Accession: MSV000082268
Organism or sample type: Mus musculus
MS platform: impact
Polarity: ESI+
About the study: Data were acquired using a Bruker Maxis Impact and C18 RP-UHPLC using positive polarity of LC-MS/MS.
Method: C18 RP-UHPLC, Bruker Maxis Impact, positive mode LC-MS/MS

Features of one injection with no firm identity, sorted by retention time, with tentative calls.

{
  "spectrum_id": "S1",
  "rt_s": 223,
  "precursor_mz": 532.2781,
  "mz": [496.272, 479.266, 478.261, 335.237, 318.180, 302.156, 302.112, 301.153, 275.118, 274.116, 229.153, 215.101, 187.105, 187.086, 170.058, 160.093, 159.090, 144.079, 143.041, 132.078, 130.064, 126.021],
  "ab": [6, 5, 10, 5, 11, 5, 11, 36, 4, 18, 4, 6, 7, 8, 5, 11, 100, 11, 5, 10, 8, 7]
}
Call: Ion C26H38N5O7+, likely [M+H]+ of C26H37N5O7; structure open. Likely class: Polypeptides. (p = 0.89).
Ranked candidates for C26H37N5O7 [M+H]+: 8% CCC(C)C(NC(=O)C(Cc1c[nH]c2ccccc12)NC(=O)C(CC(=O)O)NC(=O)C(N)C(C)C)C(=O)O (in silico) | 4% CC(C)CC(NC(=O)C(Cc1c[nH]c2ccccc12)NC(=O)C(CC(=O)O)NC(=O)C(N)C(C)C)C(=O)O (in silico) | 88% something else
Peak assignments: m/z 478.261 C23H36N5O6+ (C3H2O lost) | m/z 302.112 C15H16N3O4+ | m/z 301.153 C17H21N2O3+ | m/z 274.116 C14H16N3O3+ | m/z 229.153 C11H21N2O3+ | m/z 215.101 C9H15N2O4+ | m/z 187.086 C11H11N2O+ | m/z 170.058 C11H8NO+ | m/z 159.090 C10H11N2+ | m/z 144.079 C10H10N+ | m/z 132.078 C9H10N+ | m/z 130.064 C9H8N+

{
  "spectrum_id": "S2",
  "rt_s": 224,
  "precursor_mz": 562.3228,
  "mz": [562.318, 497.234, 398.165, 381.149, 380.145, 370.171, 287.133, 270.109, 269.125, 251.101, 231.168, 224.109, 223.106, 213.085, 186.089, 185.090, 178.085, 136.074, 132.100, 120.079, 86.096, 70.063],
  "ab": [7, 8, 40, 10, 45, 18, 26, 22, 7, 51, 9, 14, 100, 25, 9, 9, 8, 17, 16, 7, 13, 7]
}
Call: Ion C28H44N5O7+, likely [M+H]+ of C28H43N5O7; structure open. Likely class: Polypeptides. A better scan would help confirm this. (p = 0.87).
Peak assignments: m/z 562.318 C28H44N5O7+ (precursor) | m/z 398.165 C16H24N5O7+ (C12H20 lost) | m/z 380.145 C17H22N3O7+ (C11H22N2 lost) | m/z 287.133 C11H19N4O5+ | m/z 269.125 C16H17N2O2+ | m/z 251.101 C12H15N2O4+ | m/z 231.168 C11H23N2O3+ | m/z 223.106 C11H15N2O3+ | m/z 213.085 C9H13N2O4+ | m/z 186.089 C12H12NO+ | m/z 185.090 C8H13N2O3+ | m/z 178.085 C10H12NO2+ | m/z 136.074 C8H10NO+ | m/z 132.100 C6H14NO2+ | m/z 86.096 C5H12N+ | m/z 70.063 C4H8N+

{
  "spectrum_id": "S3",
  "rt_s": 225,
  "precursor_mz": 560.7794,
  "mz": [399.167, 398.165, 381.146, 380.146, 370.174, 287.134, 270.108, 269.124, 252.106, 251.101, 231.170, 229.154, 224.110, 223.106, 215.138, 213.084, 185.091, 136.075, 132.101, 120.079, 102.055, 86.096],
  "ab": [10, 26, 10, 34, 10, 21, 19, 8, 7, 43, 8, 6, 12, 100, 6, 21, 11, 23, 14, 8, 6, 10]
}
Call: Small ions: 102.055 C4H8NO2+, 86.096 C5H12N+.

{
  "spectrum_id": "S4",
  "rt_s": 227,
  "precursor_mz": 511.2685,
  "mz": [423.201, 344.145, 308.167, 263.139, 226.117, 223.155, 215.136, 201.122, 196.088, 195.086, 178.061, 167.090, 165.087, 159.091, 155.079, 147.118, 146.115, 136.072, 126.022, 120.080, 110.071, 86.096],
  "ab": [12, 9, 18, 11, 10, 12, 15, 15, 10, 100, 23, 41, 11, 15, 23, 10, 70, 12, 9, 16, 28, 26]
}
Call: Small ions: 86.096 C5H12N+. Commonly read as 86.096 (leucine or isoleucine immonium), though other structures fit.

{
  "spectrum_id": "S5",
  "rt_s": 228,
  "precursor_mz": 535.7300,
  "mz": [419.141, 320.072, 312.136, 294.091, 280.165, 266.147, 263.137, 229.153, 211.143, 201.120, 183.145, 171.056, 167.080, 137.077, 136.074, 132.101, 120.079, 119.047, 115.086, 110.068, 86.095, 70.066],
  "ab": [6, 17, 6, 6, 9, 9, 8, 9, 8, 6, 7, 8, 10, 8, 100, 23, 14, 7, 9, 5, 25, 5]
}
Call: Small ions: 115.086 C5H11N2O+, 86.095 C5H12N+. Commonly read as 86.095 (leucine or isoleucine immonium), though other structures fit.

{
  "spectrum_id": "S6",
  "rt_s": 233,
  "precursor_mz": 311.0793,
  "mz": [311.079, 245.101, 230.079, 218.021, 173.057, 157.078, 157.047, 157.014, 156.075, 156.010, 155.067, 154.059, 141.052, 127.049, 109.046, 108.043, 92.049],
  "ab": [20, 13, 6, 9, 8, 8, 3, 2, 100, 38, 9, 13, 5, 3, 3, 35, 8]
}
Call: [M+H]+ of C12H14N4O4S, probably Sulfadimethoxine, COc1cc(NS(=O)(=O)c2ccc(N)cc2)nc(OC)n1. Likely class: Benzene and substituted derivatives. (p = 0.79).
Ranked candidates for C12H14N4O4S [M+H]+: 79% Sulfadimethoxine, COc1cc(NS(=O)(=O)c2ccc(N)cc2)nc(OC)n1 | 9% sulphamoprine, COc1cc(OC)nc(NS(=O)(=O)c2ccc(N)cc2)n1 | 5% Sulfadoxine, COc1ncnc(NS(=O)(=O)c2ccc(N)cc2)c1OC | 7% something else
Peak assignments: m/z 311.079 C12H15N4O4S+ (precursor) | m/z 245.101 C12H13N4O2+ (H2O2S lost) | m/z 218.021 C6H8N3O4S+ (C6H7N lost) | m/z 156.075 C6H10N3O2+ (C6H5NO2S lost) | m/z 156.010 C6H6NO2S+ (C6H9N3O2 lost) | m/z 154.059 C6H8N3O2+ (C6H7NO2S lost) | m/z 108.043 C6H6NO+ | m/z 92.049 C6H6N+

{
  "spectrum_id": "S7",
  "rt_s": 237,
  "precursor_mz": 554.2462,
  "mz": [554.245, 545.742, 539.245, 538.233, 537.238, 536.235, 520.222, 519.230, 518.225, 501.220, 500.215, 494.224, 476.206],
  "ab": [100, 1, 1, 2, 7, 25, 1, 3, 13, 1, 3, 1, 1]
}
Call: Neutral losses: H2O to 536.235. Tentative formulas, best first: C29H36N3O8+ (82% of fragment height).

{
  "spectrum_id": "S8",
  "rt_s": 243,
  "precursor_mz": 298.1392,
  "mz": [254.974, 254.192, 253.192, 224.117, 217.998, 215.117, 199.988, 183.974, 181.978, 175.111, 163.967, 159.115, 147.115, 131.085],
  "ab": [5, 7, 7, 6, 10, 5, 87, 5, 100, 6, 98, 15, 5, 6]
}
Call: Small ions: 159.115 C12H15+, 147.115 C11H15+, 131.085 C10H11+.

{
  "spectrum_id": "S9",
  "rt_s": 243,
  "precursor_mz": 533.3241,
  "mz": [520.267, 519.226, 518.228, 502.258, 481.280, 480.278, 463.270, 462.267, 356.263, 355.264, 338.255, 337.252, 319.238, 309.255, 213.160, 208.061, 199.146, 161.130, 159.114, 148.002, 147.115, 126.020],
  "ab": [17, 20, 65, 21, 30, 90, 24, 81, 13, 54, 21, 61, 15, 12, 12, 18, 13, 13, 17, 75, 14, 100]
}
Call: Likely taurohyocholic acid, CC(CCC(=O)NCCS(=O)(=O)O)C1CCC2C3C(O)C(O)C4CC(O)CCC4(C)C3CCC12C or a close isomer (C26H45NO7S, [M+NH4]+). Likely class: Steroids and steroid derivatives. (p = 0.80).
Ranked candidates for C26H45NO7S [M+NH4]+: 18% taurohyocholic acid, CC(CCC(=O)NCCS(=O)(=O)O)C1CCC2C3C(O)C(O)C4CC(O)CCC4(C)C3CCC12C | 6% CC(CCC(=O)NCCS(=O)(=O)O)C1CCC2C3(O)CCC4CC(O)CCC4(C)C3CC(O)C12C | 76% something else
Peak assignments: m/z 462.267 C26H40NO4S+ (H9NO3 lost) | m/z 355.264 C21H39O2S+ (C5H10N2O5 lost) | m/z 337.252 C21H37OS+ (C5H12N2O6 lost) | m/z 309.255 C23H33+ | m/z 208.061 C7H14NO4S+ | m/z 199.146 C15H19+ | m/z 161.130 C12H17+ | m/z 147.115 C11H15+ | m/z 126.020 C2H8NO3S+

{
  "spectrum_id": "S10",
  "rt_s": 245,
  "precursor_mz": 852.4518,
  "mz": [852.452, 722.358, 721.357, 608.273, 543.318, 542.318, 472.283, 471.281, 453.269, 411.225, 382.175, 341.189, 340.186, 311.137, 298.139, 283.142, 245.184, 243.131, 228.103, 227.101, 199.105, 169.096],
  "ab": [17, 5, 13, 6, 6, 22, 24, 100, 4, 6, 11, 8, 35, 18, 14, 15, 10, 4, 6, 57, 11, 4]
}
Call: Ion formula probably C43H62N7O11+. (p = 0.69).
Peak assignments: m/z 852.452 C43H62N7O11+ (precursor) | m/z 311.137 C18H19N2O3+ | m/z 283.142 C17H19N2O2+ | m/z 245.184 C12H25N2O3+ | m/z 199.105 C9H15N2O3+ | m/z 169.096 C8H13N2O2+

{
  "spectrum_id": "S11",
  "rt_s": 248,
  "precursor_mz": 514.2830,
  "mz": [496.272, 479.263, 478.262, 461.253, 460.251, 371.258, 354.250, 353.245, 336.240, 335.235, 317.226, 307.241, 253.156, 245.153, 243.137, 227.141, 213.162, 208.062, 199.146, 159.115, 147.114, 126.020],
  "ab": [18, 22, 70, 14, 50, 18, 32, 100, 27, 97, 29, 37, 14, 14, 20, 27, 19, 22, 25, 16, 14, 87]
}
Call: [M+H]+ of C26H43NO7S; best candidate, uncertain: 7-oxo-taurodeoxycholate, CC(CCC(=O)NCCS(=O)(=O)O)C1CCC2C3C(=O)CC4CC(O)CCC4(C)C3CC(O)C12C. Likely class: Steroids and steroid derivatives. (p = 0.68).
Ranked candidates for C26H43NO7S [M+H]+: 68% 7-oxo-taurodeoxycholate, CC(CCC(=O)NCCS(=O)(=O)O)C1CCC2C3C(=O)CC4CC(O)CCC4(C)C3CC(O)C12C | 32% something else
Peak assignments: m/z 496.272 C26H42NO6S+ (H2O lost) | m/z 460.251 C26H38NO4S+ (3 H2O lost) | m/z 371.258 C21H39O3S+ (C5H5NO4 lost) | m/z 253.156 C18H21O+ | m/z 245.153 C16H21O2+ | m/z 243.137 C16H19O2+ | m/z 227.141 C16H19O+ | m/z 213.162 C16H21+ | m/z 208.062 C7H14NO4S+ | m/z 199.146 C15H19+ | m/z 159.115 C12H15+ | m/z 126.020 C2H8NO3S+

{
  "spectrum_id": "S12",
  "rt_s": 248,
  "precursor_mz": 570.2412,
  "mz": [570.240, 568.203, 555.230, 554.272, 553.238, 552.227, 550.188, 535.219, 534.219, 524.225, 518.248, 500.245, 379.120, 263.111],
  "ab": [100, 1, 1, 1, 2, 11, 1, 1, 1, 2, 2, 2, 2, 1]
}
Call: Neutral losses: H2O to 552.227, 2 H2O to 534.219.

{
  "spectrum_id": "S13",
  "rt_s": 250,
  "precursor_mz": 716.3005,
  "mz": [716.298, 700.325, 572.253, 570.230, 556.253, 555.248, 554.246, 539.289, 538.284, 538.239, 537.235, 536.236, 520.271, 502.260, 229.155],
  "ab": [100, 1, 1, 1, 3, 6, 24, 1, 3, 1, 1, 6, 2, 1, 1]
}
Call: Neutral losses: C6H10O5 to 554.246, C6H12O6 to 536.236.

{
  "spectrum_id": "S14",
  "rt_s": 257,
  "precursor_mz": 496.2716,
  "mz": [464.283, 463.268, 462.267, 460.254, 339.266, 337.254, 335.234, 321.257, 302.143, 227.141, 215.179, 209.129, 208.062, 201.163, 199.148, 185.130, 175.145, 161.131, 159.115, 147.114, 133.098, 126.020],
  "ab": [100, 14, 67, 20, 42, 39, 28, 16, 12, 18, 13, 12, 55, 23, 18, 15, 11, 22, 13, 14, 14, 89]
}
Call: Ion formula probably C26H42NO6S+. Likely class: Steroids and steroid derivatives. (p = 0.88).
Peak assignments: m/z 335.234 C24H31O+ (C2H11NO5S lost) | m/z 227.141 C16H19O+ | m/z 209.129 C16H17+ | m/z 208.062 C7H14NO4S+ | m/z 201.163 C15H21+ | m/z 199.148 C15H19+ | m/z 185.130 C14H17+ | m/z 161.131 C12H17+ | m/z 159.115 C12H15+ | m/z 126.020 C2H8NO3S+

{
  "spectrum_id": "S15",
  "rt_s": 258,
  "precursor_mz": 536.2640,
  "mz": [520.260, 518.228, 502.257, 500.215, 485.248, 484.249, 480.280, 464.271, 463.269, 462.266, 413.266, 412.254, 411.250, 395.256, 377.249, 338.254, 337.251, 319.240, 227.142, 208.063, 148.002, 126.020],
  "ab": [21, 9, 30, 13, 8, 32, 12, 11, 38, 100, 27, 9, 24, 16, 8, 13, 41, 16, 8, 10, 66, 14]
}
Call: Tentatively CC(CCC(=O)NCCS(=O)(=O)O)C1CCC2C3C(O)CC4CC(O)CCC4(C)C3CC(=O)C12C or a related isomer (C26H43NO7S, [M+Na]+). (p = 0.58).
Peak assignments: m/z 462.266 C26H40NO4S+ (H3NaO3 lost) | m/z 208.063 C7H14NO4S+

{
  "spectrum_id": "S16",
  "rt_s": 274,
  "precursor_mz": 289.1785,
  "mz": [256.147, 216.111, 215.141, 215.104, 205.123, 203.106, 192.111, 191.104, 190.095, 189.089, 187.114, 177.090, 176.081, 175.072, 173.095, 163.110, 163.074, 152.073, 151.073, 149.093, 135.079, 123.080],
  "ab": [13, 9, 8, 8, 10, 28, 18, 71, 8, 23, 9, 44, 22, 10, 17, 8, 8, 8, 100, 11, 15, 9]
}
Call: Ion C18H25O3+, likely [M+H]+ of C18H24O3; structure open. (p = 0.86).
Peak assignments: m/z 215.141 C15H19O+ (C3H6O2 lost) | m/z 215.104 C14H15O2+ (C4H10O lost) | m/z 203.106 C13H15O2+ (C5H10O lost) | m/z 191.104 C12H15O2+ (C6H10O lost) | m/z 189.089 C12H13O2+ (C6H12O lost) | m/z 177.090 C11H13O2+ (C7H12O lost) | m/z 176.081 C11H12O2+• | m/z 173.095 C12H13O+ (C6H12O2 lost) | m/z 163.110 C11H15O+ (C7H10O2 lost) | m/z 163.074 C10H11O2+ (C8H14O lost) | m/z 151.073 C9H11O2+ (C9H14O lost) | m/z 135.079 C9H11O+ (C9H14O2 lost) | m/z 123.080 C8H11O+ (C10H14O2 lost)

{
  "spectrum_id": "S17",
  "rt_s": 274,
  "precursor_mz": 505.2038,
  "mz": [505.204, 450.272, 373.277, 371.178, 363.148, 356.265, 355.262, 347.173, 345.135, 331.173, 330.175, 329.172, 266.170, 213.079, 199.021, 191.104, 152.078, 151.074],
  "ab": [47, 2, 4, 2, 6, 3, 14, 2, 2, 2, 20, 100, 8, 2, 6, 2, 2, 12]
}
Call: Ion C24H34NaO10+, likely [M+Na]+ of C24H34O10; structure open. A better scan would help confirm this. (p = 0.89).
Peak assignments: m/z 505.204 C24H34NaO10+ (precursor) | m/z 199.021 C8H7O6+ | m/z 151.074 C9H11O2+

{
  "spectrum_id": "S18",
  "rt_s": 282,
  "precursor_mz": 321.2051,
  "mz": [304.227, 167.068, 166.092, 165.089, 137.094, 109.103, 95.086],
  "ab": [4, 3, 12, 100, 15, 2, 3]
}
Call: Ion formula probably C19H29O4+. This spectrum alone may not be enough to confirm it. (p = 0.72).
Peak assignments: m/z 165.089 C10H13O2+ (C9H16O2 lost)

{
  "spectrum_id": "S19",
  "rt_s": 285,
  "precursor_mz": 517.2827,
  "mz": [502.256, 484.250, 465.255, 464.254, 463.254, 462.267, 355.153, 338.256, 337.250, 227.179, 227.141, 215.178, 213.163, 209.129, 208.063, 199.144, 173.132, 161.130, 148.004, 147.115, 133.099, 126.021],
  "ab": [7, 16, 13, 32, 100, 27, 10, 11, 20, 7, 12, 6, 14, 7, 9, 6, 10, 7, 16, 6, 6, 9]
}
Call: Ion formula probably C26H45O8S+.

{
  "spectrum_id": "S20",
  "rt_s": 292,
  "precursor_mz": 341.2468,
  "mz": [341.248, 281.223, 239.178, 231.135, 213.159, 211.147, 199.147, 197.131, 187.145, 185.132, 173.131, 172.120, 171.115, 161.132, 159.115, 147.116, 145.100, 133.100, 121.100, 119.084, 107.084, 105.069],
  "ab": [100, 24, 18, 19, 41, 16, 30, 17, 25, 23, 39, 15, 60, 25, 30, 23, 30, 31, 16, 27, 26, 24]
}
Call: Neutral losses: C2H4O2 to 281.223. Small ions: 173.131 C13H17+, 171.115 C13H15+, 161.132 C12H17+, 159.115 C12H15+, 147.116 C11H15+, 145.100 C11H13+, 133.100 C10H13+, 121.100 C9H13+, 105.069 C8H9+.

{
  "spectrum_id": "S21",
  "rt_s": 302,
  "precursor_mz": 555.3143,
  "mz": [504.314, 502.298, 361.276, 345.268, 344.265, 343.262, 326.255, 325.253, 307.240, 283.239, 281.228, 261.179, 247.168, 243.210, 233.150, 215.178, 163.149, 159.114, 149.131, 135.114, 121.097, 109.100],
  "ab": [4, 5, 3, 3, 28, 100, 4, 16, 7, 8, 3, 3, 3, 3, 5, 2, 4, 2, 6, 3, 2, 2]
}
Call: Tentatively CC(CC(=O)O)C1CCC2C3C(O)CC4CC(OC5OC(C(=O)O)C(O)C(O)C5O)CCC4(C)C3CCC12C or a related isomer (C29H46O10, [M+H]+). Another ion of the same compound would help confirm this. (p = 0.62).
Peak assignments: m/z 343.262 C23H35O2+ | m/z 283.239 C21H31+ | m/z 233.150 C15H21O2+ | m/z 149.131 C11H17+

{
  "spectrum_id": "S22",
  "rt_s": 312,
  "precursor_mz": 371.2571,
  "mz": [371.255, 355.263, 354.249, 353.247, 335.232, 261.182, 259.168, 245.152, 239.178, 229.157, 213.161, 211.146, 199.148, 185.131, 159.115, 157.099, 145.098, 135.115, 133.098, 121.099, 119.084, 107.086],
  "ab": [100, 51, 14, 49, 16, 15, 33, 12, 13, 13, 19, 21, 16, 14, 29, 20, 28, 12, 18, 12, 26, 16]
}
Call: Ion C24H35O3+, likely [M+H-2H2O]+ of C24H38O5; structure open. Likely class: Steroids and steroid derivatives. (p = 0.87).
Peak assignments: m/z 371.255 C24H35O3+ (precursor) | m/z 353.247 C24H33O2+ (H2O lost) | m/z 335.232 C24H31O+ (2 H2O lost) | m/z 261.182 C17H25O2+ (C7H10O lost) | m/z 259.168 C17H23O2+ (C7H12O lost) | m/z 245.152 C16H21O2+ (C8H14O lost) | m/z 239.178 C18H23+ (C6H12O3 lost) | m/z 229.157 C16H21O+ (C8H14O2 lost) | m/z 213.161 C16H21+ (C8H14O3 lost) | m/z 211.146 C16H19+ (C8H16O3 lost) | m/z 185.131 C14H17+ (C10H18O3 lost) | m/z 159.115 C12H15+ | m/z 157.099 C12H13+ | m/z 135.115 C10H15+ | m/z 121.099 C9H13+ | m/z 119.084 C9H11+ | m/z 107.086 C8H11+
